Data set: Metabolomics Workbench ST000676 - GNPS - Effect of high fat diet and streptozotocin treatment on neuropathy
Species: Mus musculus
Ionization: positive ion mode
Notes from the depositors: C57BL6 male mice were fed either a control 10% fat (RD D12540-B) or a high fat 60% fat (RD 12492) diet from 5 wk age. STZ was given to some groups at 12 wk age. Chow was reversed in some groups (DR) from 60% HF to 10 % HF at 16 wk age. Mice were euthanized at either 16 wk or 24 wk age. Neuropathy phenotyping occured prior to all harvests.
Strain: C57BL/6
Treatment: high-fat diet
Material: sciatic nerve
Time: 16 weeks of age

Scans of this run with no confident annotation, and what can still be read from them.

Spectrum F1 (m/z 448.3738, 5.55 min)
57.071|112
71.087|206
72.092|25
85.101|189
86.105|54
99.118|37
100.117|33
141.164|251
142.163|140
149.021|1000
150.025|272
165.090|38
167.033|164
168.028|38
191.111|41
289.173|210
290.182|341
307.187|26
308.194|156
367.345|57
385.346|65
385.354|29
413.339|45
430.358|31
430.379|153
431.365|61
Fragments with one fitting formula: 141.164 C10H21+, 85.101 C6H13+, 57.071 C4H9+.

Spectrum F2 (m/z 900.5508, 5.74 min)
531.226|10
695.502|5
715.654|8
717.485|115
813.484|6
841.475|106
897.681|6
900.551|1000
Losses from the precursor: C3H9N to 841.475. Probably PC 44:12, C52H80NO8P, as [M+Na]+. (p = 0.76)

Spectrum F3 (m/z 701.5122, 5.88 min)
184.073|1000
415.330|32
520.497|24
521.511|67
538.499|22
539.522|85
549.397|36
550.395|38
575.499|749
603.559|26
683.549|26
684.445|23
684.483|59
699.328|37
Formula candidates: C41H69N2O7+, score 0.13.

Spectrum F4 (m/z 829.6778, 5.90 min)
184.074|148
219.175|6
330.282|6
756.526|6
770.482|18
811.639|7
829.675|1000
Tentative composition C47H94N2O7P+. (p = 0.73)

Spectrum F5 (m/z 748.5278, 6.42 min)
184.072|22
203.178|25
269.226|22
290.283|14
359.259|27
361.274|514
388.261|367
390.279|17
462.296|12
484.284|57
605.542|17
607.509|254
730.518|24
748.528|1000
Losses from the precursor: C2H8NO4P to 607.509. A weak lead: PE O-38:7, C43H74NO7P, [M+H]+. (p = 0.58)

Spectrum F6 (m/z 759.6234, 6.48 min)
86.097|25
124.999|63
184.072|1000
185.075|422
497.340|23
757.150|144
Tentative composition C43H86N2O6P+. What was isolated is the M+2 isotope of that ion. (p = 0.53)

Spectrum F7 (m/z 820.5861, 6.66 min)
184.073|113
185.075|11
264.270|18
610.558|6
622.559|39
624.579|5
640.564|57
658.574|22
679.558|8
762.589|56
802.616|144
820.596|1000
Ion formula C47H83NO8P+; adduct and structure open. (p = 0.95)

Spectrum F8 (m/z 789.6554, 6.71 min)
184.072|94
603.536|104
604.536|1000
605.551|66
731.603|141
Tentative composition C45H91NO7P+. What was isolated is the M+1 isotope of that ion.
